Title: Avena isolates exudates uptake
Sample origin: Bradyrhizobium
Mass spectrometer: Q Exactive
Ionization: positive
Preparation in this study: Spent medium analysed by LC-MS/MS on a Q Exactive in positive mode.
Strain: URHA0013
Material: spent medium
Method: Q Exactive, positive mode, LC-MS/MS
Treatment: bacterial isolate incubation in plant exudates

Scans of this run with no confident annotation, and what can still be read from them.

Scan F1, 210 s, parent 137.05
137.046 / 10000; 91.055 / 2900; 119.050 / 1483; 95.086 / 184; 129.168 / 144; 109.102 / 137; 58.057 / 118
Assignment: No annotation.

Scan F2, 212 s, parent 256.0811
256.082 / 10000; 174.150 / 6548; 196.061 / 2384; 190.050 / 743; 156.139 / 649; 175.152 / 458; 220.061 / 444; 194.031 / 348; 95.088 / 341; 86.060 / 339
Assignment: Fragments with one fitting formula: 86.060 C4H8NO+.

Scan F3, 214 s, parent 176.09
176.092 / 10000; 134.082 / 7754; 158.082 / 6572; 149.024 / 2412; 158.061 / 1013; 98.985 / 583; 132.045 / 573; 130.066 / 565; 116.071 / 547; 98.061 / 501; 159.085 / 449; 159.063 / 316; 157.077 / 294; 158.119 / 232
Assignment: Fragments with one fitting formula: 134.082 C5H12NO3+.

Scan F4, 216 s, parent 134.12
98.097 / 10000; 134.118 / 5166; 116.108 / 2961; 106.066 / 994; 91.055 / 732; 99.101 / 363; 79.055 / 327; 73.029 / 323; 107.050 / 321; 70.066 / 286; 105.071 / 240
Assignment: Fragments with one fitting formula: 116.108 C6H14NO+.

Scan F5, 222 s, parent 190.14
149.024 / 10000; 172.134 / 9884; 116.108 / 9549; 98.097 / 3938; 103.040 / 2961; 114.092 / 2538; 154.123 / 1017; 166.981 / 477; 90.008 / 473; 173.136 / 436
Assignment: Fragments with one fitting formula: 98.097 C6H12N+.

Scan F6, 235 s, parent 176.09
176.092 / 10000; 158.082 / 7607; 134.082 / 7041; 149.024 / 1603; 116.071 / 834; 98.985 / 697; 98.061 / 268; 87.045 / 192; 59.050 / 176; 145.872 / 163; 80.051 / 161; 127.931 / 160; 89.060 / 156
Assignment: Fragments with one fitting formula: 134.082 C5H12NO3+.

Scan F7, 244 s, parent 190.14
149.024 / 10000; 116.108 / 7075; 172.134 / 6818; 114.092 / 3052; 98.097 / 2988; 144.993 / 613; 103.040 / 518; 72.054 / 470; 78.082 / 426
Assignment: Fragments with one fitting formula: 98.097 C6H12N+.

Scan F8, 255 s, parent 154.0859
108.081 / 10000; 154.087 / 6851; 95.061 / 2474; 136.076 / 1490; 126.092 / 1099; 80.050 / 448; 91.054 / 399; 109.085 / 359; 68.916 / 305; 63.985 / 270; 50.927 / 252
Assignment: Fragments with one fitting formula: 136.076 C8H10NO+, 126.092 C7H12NO+, 108.081 C7H10N+, 95.061 C5H7N2+.

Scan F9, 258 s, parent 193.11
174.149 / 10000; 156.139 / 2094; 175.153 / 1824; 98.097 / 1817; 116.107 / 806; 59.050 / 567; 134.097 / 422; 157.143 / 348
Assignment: Fragments with one fitting formula: 98.097 C6H12N+, 59.050 C3H7O+.

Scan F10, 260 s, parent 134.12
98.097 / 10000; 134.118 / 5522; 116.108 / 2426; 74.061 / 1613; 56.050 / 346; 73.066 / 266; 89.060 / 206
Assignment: Fragments with one fitting formula: 116.108 C6H14NO+, 74.061 C3H8NO+.

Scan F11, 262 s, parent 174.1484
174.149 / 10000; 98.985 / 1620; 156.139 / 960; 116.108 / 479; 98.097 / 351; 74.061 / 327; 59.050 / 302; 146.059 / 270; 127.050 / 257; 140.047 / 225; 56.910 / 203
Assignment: Fragments with one fitting formula: 116.108 C6H14NO+, 98.097 C6H12N+, 74.061 C3H8NO+, 59.050 C3H7O+.

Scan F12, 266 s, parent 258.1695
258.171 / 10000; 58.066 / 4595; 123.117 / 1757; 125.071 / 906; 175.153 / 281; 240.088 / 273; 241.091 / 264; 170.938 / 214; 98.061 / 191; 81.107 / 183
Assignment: Fragments with one fitting formula: 123.117 C9H15+.

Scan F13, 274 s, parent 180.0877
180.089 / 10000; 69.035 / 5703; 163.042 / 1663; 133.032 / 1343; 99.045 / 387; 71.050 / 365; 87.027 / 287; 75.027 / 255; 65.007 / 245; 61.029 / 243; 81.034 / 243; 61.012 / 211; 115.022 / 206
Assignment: Fragments with one fitting formula: 71.050 C4H7O+.

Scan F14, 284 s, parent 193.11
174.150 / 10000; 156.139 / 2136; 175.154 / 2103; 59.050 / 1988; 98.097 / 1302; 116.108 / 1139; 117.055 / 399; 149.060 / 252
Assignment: Fragments with one fitting formula: 116.108 C6H14NO+, 98.097 C6H12N+.

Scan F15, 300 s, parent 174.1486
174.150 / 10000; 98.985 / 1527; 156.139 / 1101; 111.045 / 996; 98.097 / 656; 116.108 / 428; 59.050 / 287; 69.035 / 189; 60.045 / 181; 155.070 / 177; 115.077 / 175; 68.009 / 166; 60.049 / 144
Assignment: Fragments with one fitting formula: 116.108 C6H14NO+, 98.097 C6H12N+, 60.045 C2H6NO+, 59.050 C3H7O+.

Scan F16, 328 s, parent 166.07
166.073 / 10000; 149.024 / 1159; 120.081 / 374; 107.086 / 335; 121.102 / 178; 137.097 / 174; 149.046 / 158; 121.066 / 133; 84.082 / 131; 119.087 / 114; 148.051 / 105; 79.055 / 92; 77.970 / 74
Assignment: Fragments with one fitting formula: 120.081 C8H10N+, 119.087 C9H11+, 107.086 C8H11+, 79.055 C6H7+. Commonly read as 120.081 (phenylalanine immonium), though other structures fit.

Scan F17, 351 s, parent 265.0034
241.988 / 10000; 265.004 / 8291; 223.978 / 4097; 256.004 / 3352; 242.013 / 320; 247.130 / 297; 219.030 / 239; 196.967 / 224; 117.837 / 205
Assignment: Probably not a sample metabolite as such: iron adduct ion, FeC10H11NO4+.

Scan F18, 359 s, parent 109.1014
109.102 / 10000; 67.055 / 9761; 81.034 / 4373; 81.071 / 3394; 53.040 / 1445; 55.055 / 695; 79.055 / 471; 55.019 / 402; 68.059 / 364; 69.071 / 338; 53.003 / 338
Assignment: Fragments with one fitting formula: 81.071 C6H9+, 67.055 C5H7+.

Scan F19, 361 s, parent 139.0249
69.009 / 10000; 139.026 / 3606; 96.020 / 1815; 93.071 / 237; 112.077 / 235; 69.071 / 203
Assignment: Fragments with one fitting formula: 69.009 C2HN2O+.

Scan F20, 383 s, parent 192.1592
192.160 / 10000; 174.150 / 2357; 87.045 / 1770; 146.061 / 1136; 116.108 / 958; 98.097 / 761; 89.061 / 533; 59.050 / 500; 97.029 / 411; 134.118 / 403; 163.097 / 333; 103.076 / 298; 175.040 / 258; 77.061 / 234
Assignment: Fragments with one fitting formula: 174.150 C9H20NO2+, 134.118 C6H16NO2+, 116.108 C6H14NO+, 103.076 C5H11O2+, 89.061 C4H9O2+, 77.061 C3H9O2+. Commonly read as 89.061 (polyethylene glycol unit), though other structures fit.

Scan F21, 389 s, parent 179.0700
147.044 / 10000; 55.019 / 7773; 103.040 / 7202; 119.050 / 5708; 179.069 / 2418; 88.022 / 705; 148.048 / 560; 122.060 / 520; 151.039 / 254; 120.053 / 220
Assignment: Fragments with one fitting formula: 103.040 C4H7O3+.

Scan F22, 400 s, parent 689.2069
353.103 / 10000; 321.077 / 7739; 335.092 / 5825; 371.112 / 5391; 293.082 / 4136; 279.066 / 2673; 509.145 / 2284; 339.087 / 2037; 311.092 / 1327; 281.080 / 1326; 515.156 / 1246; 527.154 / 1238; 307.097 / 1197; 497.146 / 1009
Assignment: Not annotated.

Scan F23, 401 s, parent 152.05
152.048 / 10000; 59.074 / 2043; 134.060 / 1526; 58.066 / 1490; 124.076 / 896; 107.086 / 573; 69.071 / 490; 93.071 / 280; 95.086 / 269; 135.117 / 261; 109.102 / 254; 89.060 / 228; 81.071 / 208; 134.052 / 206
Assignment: Fragments with one fitting formula: 89.060 C4H9O2+.

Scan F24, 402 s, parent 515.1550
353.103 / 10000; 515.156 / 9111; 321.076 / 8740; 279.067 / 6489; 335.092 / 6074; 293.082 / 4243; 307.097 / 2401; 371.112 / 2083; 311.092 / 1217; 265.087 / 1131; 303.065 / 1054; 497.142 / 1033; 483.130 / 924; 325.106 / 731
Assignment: Not annotated.

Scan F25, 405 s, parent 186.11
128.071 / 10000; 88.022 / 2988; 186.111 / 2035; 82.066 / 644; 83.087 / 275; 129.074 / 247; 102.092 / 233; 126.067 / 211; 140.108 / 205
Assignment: Fragments with one fitting formula: 128.071 C6H10NO2+.

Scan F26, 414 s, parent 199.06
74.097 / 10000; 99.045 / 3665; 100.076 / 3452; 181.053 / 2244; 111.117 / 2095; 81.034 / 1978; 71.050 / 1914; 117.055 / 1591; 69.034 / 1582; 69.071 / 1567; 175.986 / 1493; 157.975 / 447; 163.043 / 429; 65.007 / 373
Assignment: Fragments with one fitting formula: 117.055 C5H9O3+, 99.045 C5H7O2+, 81.034 C5H5O+, 71.050 C4H7O+, 69.034 C4H5O+.

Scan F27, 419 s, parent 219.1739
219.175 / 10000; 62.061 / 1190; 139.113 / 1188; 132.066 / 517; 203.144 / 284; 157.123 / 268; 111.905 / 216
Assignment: Fragments with one fitting formula: 139.113 C9H15O+.

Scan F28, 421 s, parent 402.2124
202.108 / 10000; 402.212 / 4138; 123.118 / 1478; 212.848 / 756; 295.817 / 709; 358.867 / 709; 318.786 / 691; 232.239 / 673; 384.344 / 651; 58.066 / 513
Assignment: Fragments with one fitting formula: 123.118 C9H15+.

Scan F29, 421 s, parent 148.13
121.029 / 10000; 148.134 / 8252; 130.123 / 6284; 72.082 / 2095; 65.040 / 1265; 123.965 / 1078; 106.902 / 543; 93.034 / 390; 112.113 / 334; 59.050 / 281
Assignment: No confident match or formula.
